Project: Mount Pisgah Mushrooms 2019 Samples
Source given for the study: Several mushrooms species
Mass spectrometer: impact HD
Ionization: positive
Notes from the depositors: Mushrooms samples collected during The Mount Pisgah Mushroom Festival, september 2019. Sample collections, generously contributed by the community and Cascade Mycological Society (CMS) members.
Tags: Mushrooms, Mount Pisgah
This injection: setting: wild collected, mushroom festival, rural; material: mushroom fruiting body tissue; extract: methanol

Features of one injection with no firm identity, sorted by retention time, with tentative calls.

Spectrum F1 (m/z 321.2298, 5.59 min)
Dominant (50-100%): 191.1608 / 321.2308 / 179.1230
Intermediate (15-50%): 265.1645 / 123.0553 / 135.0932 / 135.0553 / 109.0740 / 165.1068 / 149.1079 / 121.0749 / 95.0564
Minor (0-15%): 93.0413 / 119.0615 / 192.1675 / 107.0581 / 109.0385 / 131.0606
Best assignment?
By mass alone: 131.0606 C8H7N2+, 123.0553 C6H7N2O+.

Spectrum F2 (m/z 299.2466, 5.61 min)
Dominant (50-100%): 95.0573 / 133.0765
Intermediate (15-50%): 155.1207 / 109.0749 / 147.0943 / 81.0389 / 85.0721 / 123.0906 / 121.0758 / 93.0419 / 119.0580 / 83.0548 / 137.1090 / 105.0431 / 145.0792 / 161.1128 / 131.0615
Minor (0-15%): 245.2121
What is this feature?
By mass alone: 121.0758 C7H9N2+.

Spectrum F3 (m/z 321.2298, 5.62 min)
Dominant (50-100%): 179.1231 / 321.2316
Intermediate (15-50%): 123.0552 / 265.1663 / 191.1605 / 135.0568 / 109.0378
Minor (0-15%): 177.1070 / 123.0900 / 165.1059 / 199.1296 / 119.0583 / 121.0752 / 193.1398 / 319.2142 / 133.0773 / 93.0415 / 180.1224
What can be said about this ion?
Mass differences fit C4H8 to 265.1663. By mass alone: 121.0752 C7H9N2+.

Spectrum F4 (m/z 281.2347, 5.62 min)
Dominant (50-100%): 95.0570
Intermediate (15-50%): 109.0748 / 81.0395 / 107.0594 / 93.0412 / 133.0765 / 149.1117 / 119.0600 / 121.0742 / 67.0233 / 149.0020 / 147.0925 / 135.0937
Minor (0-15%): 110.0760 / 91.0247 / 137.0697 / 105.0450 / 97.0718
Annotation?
Not annotated.

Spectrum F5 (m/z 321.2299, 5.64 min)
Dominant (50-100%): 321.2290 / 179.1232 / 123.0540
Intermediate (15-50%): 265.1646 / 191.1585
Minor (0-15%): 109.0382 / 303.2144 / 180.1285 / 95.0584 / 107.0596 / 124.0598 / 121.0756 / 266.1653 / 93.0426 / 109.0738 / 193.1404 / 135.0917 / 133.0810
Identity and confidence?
By mass alone: 135.0917 C8H11N2+, 121.0756 C7H9N2+, 107.0596 C6H7N2+.

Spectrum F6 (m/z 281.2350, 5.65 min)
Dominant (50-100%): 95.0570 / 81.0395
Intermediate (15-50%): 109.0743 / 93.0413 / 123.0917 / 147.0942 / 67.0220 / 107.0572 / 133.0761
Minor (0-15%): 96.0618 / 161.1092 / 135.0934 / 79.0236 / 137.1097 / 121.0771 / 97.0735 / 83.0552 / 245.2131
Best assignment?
By mass alone: 123.0917 C7H11N2+.

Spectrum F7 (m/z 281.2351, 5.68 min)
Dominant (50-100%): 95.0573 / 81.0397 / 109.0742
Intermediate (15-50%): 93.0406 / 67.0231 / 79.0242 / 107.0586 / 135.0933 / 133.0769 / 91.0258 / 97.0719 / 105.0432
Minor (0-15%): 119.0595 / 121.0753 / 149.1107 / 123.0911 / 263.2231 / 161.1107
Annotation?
Mass differences fit H2O to 263.2231.

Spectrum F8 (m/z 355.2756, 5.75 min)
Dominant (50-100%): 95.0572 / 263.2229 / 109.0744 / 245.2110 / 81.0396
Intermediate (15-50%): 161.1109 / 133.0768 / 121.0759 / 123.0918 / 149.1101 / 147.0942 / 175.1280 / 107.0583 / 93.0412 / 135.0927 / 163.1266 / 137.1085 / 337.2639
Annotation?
Mass differences fit H2O to 337.2639. By mass alone: 123.0918 C7H11N2+, 121.0759 C7H9N2+.

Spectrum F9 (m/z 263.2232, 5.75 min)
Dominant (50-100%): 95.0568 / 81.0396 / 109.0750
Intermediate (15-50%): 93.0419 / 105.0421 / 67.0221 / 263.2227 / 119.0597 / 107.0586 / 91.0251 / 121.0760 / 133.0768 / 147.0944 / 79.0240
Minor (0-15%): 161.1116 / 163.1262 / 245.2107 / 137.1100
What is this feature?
By mass alone: 121.0760 C7H9N2+, 119.0597 C7H7N2+.

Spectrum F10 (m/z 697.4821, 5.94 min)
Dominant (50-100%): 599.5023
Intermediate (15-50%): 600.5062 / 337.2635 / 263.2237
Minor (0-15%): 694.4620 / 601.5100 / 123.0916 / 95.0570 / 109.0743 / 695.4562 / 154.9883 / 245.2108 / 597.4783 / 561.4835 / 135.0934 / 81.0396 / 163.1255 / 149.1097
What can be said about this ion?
Ion C39H70O8P+, likely [M+H]+ of C39H69O8P; structure open.

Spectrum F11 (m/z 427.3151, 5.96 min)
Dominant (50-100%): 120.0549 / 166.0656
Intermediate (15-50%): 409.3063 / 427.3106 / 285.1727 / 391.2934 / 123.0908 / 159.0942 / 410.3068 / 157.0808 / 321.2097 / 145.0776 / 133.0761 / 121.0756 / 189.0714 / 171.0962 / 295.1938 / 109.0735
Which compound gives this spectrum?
Mass differences fit 2 H2O to 391.2934. By mass alone: 133.0761 C8H9N2+, 123.0908 C7H11N2+, 121.0756 C7H9N2+, 120.0549 C6H6N3+.

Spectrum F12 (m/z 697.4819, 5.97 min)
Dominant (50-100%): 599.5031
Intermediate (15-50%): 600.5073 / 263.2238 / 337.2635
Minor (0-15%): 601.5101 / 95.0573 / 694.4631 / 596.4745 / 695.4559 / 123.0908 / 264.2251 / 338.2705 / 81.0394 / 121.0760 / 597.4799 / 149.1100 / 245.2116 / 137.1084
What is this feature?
Ion C39H70O8P+, likely [M+H]+ of C39H69O8P; structure open.

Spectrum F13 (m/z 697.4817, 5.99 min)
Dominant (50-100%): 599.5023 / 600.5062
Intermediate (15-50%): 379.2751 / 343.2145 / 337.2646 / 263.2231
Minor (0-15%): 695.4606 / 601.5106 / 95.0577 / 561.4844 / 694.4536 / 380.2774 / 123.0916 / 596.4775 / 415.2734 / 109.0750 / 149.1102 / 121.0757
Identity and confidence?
Ion C39H70O8P+, likely [M+H]+ of C39H69O8P; structure open. A better scan would help confirm this.
Annotated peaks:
  263.2231 C14H31O4+
  599.5023 C39H67O4+

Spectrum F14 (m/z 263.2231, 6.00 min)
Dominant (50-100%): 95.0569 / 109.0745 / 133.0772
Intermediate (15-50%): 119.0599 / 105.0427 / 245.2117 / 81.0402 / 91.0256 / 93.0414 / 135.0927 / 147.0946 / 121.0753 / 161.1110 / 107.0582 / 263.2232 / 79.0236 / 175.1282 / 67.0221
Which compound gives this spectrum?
Ion formula probably C14H31O4+. May be an in-source fragment. Much of the strong signal is not assigned to this ion.

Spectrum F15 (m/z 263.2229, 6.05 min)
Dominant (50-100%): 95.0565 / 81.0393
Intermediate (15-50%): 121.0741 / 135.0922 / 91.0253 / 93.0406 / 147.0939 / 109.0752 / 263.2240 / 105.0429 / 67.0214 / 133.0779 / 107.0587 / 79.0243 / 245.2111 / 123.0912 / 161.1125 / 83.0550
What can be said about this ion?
Ion formula probably C14H31O4+. May be an in-source fragment. Much of the strong signal is not assigned to this ion.

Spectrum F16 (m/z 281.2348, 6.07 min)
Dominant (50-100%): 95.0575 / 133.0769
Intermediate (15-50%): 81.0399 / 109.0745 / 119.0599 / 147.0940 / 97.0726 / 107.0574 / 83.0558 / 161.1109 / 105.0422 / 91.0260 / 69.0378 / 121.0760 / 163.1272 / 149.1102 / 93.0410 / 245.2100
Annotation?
By mass alone: 121.0760 C7H9N2+.

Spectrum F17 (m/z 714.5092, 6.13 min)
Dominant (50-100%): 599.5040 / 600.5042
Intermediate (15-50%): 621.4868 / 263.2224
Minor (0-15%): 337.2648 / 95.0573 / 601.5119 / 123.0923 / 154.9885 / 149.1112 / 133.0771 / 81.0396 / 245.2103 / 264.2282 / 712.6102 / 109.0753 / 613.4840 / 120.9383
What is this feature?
Ion formula probably C39H73NO8P+.
Annotated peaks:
  154.9885 C6H4O3P+
  245.2103 C14H29O3+
  263.2224 C14H31O4+
  621.4868 C34H70O7P+

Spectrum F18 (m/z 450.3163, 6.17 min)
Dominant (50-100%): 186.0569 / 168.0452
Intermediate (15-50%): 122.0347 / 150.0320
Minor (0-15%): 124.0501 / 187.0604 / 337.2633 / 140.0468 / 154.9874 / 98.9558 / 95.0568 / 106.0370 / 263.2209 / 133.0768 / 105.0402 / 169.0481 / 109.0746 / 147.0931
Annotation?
By mass alone: 124.0501 C5H6N3O+, 122.0347 C5H4N3O+.

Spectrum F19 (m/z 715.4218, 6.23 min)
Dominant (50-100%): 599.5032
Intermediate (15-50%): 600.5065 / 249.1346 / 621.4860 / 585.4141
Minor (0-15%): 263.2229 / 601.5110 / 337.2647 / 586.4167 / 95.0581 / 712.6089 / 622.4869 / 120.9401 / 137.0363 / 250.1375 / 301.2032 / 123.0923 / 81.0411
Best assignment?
Ion formula probably C37H64O11P+. This ion alone may not settle the call. Much of the strong signal is not assigned to this ion.

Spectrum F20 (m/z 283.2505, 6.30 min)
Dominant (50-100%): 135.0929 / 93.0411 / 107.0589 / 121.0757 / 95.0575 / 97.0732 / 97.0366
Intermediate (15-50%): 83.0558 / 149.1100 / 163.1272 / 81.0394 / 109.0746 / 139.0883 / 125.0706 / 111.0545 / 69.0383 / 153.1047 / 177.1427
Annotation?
No confident match or formula.

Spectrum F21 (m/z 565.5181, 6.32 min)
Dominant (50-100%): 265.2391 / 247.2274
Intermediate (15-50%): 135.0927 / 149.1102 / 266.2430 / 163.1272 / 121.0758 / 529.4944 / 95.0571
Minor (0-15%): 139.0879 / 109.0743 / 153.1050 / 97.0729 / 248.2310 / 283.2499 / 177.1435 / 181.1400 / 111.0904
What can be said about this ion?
Mass differences fit 2 H2O to 529.4944. By mass alone: 121.0758 C7H9N2+.

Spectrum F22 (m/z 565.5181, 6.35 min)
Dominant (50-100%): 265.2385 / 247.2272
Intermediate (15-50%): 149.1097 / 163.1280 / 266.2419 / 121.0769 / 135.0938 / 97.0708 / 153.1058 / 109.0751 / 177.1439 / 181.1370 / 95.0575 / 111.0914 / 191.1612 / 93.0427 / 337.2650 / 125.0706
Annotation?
By mass alone: 111.0914 C6H11N2+, 109.0751 C6H9N2+.

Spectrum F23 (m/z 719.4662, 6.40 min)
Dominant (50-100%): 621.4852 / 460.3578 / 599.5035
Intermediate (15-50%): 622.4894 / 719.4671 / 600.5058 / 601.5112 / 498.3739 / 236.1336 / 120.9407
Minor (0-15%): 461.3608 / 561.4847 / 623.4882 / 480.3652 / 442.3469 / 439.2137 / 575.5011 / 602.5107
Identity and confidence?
A weak lead: PA 36:4, C39H69O8P, [M+Na]+.
Annotated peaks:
  599.5035 C37H68NaO4+
  621.4852 C39H66NaO4+
  719.4671 precursor

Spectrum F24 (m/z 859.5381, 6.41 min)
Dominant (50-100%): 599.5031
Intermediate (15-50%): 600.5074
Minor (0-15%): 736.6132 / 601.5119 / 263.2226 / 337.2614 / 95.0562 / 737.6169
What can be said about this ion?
Ion formula probably C45H80O13P+. A better scan would help confirm this.
Annotated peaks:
  263.2226 C14H31O4+
  599.5031 C39H67O4+

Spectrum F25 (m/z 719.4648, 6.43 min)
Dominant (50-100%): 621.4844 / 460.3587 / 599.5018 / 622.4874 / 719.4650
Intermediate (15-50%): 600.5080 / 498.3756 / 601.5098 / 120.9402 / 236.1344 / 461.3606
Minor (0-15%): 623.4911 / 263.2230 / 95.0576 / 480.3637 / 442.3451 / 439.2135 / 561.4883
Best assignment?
A weak lead: PA 36:4, C39H69O8P, [M+Na]+.
